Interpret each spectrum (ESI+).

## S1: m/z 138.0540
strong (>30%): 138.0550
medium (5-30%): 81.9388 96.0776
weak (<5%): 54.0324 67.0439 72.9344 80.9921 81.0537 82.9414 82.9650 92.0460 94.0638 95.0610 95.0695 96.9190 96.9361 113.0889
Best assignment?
Tentative composition C7H8NO2+. It comes off at 0.2 min.

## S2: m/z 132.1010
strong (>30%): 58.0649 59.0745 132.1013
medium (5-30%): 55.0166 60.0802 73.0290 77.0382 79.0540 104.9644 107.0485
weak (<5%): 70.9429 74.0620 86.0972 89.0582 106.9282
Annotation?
Ion C6H14NO2+, likely [M+H]+ of C6H13NO2; structure open. It comes off at 0.2 min.
Fragment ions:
- 132.1013: precursor
- 86.0972: C5H12N+ loss of CH2O2
- 79.0540: C6H7+ loss of 2 H2O + NH3
- 73.0290: C3H5O2+ loss of C3H9N
- 58.0649: C3H8N+ loss of C3H6O2
- 55.0166: C3H3O+ loss of C3H11NO
Possible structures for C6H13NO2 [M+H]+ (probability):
- Beta-alanine betaine, C[N+](C)(C)CCC(=O)[O-] (55%)
- none of these (45%)

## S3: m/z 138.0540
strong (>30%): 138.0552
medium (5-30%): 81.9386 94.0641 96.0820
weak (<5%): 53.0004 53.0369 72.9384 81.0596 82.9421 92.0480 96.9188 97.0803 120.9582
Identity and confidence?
Ion formula C7H8NO2+; adduct and structure open. A better scan would help confirm this. It comes off at 0.2 min.

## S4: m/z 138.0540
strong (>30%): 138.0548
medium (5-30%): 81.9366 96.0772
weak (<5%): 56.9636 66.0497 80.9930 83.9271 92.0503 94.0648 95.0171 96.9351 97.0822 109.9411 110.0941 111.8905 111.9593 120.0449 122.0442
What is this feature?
Ion formula C7H8NO2+; adduct and structure open. A better scan would help confirm this. It comes off at 0.3 min.

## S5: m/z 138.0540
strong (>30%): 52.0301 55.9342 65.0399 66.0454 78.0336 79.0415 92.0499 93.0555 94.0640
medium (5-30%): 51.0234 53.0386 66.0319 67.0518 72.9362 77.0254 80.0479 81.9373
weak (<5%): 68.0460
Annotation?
Ion formula C7H8NO2+; adduct and structure open. Class: Pyridines and derivatives. It comes off at 0.3 min.
Fragment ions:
- 94.0640: C6H8N+ loss of CO2
- 92.0499: C6H6N+ loss of CH2O2
- 80.0479: C5H6N+ loss of C2H2O2
- 78.0336: C5H4N+ loss of C2H4O2
- 65.0399: C5H5+ loss of C2H3NO2
- 53.0386: C4H5+ loss of C3H3NO2
- 51.0234: C4H3+ loss of C3H5NO2

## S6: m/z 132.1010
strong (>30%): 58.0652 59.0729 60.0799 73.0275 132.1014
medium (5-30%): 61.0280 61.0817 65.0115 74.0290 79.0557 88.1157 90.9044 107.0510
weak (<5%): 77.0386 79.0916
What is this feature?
Ion C6H14NO2+, likely [M+H]+ of C6H13NO2; structure open. It comes off at 0.3 min.
Fragment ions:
- 132.1014: precursor
- 73.0275: C3H5O2+ loss of C3H9N
- 61.0280: C2H5O2+ loss of C4H9N
- 60.0799: C3H10N+ loss of C3H4O2
- 58.0652: C3H8N+ loss of C3H6O2
Possible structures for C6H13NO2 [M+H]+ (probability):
- Beta-alanine betaine, C[N+](C)(C)CCC(=O)[O-] (55%)
- none of these (45%)

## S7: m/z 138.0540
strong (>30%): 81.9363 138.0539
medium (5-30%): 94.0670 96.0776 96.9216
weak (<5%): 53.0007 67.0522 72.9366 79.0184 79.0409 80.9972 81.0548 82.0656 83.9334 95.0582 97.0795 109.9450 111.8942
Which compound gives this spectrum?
Tentative composition C7H8NO2+. It comes off at 0.3 min.

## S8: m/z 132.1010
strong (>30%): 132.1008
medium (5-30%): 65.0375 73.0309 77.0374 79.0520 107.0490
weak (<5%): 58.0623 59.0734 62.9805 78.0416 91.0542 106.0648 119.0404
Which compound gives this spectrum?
Ion formula C6H14NO2+; adduct and structure open. A better scan would help confirm this. It comes off at 0.3 min.

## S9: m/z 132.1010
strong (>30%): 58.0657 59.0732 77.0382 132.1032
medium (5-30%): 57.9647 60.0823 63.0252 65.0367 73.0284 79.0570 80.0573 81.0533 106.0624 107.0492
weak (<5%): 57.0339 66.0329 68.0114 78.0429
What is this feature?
Ion formula C6H14NO2+; adduct and structure open. A better scan would help confirm this. It comes off at 0.3 min.

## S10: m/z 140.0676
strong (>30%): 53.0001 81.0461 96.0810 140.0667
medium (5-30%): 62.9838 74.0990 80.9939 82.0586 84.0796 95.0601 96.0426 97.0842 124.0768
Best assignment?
Tentative composition C5H11NNaO2+. A better scan would help confirm this. It comes off at 0.3 min.

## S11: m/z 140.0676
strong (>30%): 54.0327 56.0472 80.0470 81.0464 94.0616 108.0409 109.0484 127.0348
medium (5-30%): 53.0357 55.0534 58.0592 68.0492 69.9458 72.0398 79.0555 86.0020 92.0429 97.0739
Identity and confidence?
Ion formula C5H11NNaO2+; adduct and structure open. Another ion of the same compound would help confirm this. Some main peaks are unassigned, so the spectrum may be mixed. It comes off at 0.4 min.

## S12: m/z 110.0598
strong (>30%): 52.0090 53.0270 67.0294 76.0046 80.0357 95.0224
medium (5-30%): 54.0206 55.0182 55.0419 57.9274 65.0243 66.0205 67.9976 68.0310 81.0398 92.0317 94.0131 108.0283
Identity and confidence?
Tentative composition C6H8NO+. Some main peaks are unassigned, so the spectrum may be mixed. It comes off at 0.4 min.

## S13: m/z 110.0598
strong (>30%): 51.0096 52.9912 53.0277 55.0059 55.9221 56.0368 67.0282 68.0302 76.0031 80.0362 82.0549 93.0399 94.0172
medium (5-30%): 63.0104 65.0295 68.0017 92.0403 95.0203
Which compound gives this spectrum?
Tentative composition C6H8NO+. Some main peaks are unassigned, so the spectrum may be mixed. It comes off at 0.4 min.

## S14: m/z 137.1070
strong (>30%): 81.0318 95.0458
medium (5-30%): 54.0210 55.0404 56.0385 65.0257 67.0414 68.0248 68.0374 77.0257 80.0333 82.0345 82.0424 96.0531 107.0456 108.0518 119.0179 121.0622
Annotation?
Ion C8H13N2+, likely [M+H]+ of C8H12N2; structure open. Some main peaks are unassigned, so the spectrum may be mixed. It comes off at 0.4 min.

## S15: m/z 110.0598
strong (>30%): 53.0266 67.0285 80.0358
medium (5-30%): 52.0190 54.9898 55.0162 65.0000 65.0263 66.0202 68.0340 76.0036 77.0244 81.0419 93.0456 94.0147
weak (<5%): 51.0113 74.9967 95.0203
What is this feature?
Tentative composition C6H8NO+. Some main peaks are unassigned, so the spectrum may be mixed. It comes off at 0.4 min.

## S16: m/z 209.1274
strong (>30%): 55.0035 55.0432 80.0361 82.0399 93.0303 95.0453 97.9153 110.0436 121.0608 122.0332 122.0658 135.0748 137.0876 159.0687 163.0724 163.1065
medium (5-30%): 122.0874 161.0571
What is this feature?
Tentative composition C11H17N2O2+. The call may need more than this one scan. Some main peaks are unassigned, so the spectrum may be mixed. It comes off at 0.4 min.

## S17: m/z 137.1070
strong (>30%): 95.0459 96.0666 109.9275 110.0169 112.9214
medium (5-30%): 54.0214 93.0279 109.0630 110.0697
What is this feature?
Ion C8H13N2+, likely [M+H]+ of C8H12N2; structure open. It comes off at 0.5 min.

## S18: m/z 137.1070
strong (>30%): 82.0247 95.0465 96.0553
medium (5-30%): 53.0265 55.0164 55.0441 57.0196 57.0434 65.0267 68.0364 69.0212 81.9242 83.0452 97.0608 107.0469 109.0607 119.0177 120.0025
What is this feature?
Tentative composition C8H13N2+. A better scan would help confirm this. It comes off at 0.5 min.

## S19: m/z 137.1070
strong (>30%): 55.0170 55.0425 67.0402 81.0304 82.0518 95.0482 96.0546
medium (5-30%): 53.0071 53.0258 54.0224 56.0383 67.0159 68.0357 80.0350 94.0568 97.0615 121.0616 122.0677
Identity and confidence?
Tentative composition C8H13N2+. A better scan would help confirm this. Some main peaks are unassigned, so the spectrum may be mixed. It comes off at 0.5 min.

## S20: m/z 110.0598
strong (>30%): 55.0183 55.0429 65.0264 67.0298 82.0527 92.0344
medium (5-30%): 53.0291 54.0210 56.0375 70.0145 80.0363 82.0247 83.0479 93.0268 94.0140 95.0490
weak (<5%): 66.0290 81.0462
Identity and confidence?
Ion C6H8NO+, likely [M+H]+ of C6H7NO; structure open. It comes off at 0.5 min.

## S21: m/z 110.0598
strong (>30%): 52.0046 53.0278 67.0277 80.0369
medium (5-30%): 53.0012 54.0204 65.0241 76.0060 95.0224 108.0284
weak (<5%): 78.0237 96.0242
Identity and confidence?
Tentative composition C6H8NO+. Some main peaks are unassigned, so the spectrum may be mixed. It comes off at 0.5 min.

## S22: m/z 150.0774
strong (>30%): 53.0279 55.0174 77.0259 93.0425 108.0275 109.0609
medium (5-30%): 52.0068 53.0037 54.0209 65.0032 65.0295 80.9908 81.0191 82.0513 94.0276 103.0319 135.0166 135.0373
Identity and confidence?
Tentative composition C6H8N5+. A better scan would help confirm this. Some main peaks are unassigned, so the spectrum may be mixed. It comes off at 0.5 min.

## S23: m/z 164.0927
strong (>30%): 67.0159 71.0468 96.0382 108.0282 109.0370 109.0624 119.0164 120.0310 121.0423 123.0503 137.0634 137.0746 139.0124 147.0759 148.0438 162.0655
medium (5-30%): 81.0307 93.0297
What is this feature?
Ion formula C7H10N5+; adduct and structure open. A better scan would help confirm this. It comes off at 0.5 min.

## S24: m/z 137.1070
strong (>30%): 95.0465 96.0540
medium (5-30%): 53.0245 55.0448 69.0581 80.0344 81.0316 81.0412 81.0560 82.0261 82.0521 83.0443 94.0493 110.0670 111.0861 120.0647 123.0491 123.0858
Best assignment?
Tentative composition C8H13N2+. A better scan would help confirm this. It comes off at 0.5 min.

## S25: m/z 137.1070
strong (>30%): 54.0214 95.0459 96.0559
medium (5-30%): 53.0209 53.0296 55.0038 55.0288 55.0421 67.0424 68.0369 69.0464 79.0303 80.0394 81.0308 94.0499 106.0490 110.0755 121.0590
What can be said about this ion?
Tentative composition C8H13N2+. Some main peaks are unassigned, so the spectrum may be mixed. It comes off at 0.5 min.

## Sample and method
Species: Antarctic bacteria
Instrument: Agilent QTOF
Study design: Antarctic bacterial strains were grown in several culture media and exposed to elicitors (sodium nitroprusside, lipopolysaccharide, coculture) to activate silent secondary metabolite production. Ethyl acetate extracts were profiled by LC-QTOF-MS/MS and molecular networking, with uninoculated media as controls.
Treatment: sodium nitroprusside (SNP)
Study: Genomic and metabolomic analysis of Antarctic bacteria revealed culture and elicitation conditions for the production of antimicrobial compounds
